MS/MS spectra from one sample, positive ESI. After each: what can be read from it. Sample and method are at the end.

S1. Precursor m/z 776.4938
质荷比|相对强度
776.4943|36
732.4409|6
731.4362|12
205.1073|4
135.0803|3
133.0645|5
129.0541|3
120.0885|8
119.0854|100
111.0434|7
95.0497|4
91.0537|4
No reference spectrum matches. No formula scored well. Mass differences fit C2H7N to 731.4362. By mass alone: 119.0854 C9H11+. Observed at 1153 s.

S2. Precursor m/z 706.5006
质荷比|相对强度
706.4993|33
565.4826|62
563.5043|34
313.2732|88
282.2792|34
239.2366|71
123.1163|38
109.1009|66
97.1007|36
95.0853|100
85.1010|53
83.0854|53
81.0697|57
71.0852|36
[M+H]+ of C37H72NO9P; a weak lead is CCCCCCCCCCCCCCCC(=O)NCCOP(=O)(O)OCC(COC(=O)CCCCC)OC(=O)CCCCCCCCC or something close to it. Observed at 1159 s.

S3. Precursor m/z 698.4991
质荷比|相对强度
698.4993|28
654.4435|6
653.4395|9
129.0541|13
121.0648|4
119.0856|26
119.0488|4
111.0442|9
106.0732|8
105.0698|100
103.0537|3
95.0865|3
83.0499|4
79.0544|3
Likely formula C42H64O7 ([M+NH4]+, ion C42H68NO7+). A better scan would help confirm this. Observed at 1177 s.
Chance of each structure for C42H64O7 [M+NH4]+: 0.34 CCCCCCCCCCCCCCCCCC(=O)OCC(O)C1OC(c2ccc(C)c(C)c2)OC2COC(c3ccc(C)c(C)c3)OC21 | 0.66 something else

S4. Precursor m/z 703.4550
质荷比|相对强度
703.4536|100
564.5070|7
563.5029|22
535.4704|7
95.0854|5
Tentative composition C42H64NaO7+. Another ion of the same compound would help confirm this. Observed at 1188 s.

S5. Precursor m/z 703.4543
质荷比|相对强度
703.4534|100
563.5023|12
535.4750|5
Tentative composition C42H64NaO7+. Another ion of the same compound would help confirm this. Observed at 1189 s.

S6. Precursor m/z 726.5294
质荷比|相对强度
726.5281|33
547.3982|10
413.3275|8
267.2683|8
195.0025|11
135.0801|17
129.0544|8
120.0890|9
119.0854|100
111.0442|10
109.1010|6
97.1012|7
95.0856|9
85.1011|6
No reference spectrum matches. No formula scored well. By mass alone: 119.0854 C9H11+, 111.0442 C6H7O2+, 97.1012 C7H13+, 95.0856 C7H11+, 85.1011 C6H13+. Observed at 1191 s.

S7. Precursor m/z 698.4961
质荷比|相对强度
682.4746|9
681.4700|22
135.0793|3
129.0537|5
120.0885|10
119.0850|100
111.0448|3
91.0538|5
Likely formula C42H64O7 ([M+NH4]+, ion C42H68NO7+). Observed at 1202 s.
Chance of each structure for C42H64O7 [M+NH4]+: 0.33 CCCCCCCCCCCCCCCCCC(=O)OCC(O)C1OC(c2ccc(C)c(C)c2)OC2COC(c3ccc(C)c(C)c3)OC21 | 0.67 something else

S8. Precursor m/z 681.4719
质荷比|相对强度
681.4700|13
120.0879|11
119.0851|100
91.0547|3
Tentative composition C42H65O7+. Another ion of the same compound would help confirm this. Observed at 1202 s.

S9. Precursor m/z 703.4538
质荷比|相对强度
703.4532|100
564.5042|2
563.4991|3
Tentative composition C42H64NaO7+. Another ion of the same compound would help confirm this. Observed at 1205 s.

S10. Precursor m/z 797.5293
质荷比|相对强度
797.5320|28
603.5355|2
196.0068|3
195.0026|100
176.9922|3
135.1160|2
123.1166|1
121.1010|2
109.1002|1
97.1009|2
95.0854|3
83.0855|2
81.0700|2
Tentative composition C42H79NaO10P+. Observed at 1242 s.

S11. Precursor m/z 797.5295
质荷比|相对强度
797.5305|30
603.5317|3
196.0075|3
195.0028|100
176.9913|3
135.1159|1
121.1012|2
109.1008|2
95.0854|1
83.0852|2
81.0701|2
Tentative composition C42H79NaO10P+. Observed at 1270 s.

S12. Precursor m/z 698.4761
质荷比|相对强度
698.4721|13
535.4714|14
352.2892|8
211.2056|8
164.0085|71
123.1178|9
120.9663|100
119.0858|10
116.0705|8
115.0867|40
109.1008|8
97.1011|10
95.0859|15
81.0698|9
Composition C36H70NNaO8P+; not identified further. Observed at 1289 s.

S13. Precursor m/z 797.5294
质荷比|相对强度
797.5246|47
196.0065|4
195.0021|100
Tentative composition C42H79NaO10P+. Observed at 1316 s.

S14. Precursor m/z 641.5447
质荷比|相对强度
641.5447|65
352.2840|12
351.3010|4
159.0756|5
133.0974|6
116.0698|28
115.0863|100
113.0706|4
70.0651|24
Likely formula C37H72N2O6 ([M+H]+, ion C37H73N2O6+). Observed at 1327 s.

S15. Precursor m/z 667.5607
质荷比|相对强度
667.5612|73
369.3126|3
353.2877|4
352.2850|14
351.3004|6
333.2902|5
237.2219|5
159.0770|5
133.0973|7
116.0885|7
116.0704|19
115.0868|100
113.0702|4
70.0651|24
Likely formula C39H74N2O6 ([M+H]+, ion C39H75N2O6+). Observed at 1341 s.
Chance of each structure for C39H74N2O6 [M+H]+: 0.11 CCCCCCC=CCCCCCCCC(O)CC(=O)OC(CCCCCCCCCCCCC)CC(=O)NC(CCCN)C(=O)O (in silico) | 0.89 something else

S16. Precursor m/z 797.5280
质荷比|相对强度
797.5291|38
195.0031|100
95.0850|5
Tentative composition C42H79NaO10P+. Observed at 1346 s.

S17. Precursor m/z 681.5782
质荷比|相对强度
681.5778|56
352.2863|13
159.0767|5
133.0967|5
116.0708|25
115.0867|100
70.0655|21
[M+H]+ of C40H76N2O6; a weak lead is CCCCCCCCCCCCCC(CC(=O)NC(CCCN)C(=O)O)OC(=O)CC(O)CCCCCCCC1CC1CCCCCC or something close to it. Class: Carboxylic acids and derivatives. Observed at 1375 s.
Chance of each structure for C40H76N2O6 [M+H]+: 0.30 CCCCCCCCCCCCCC(CC(=O)NC(CCCN)C(=O)O)OC(=O)C(O)CCCCCCCCC1CC1CCCCCC | 0.30 CCCCCCCCCCCCCC(CC(=O)NC(CCCN)C(=O)O)OC(=O)CC(O)CCCCCCCC1CC1CCCCCC | 0.40 something else

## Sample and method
Sample origin: Burkholderia
MS platform: impact
Extract: ethyl acetate
Medium: LB
Time: 24 h
Strain: Burkholderia cenocepacia J2315
Title: Burkholderia trimethoprim LB
Tags: Burkholderia, Trimethoprim
Repository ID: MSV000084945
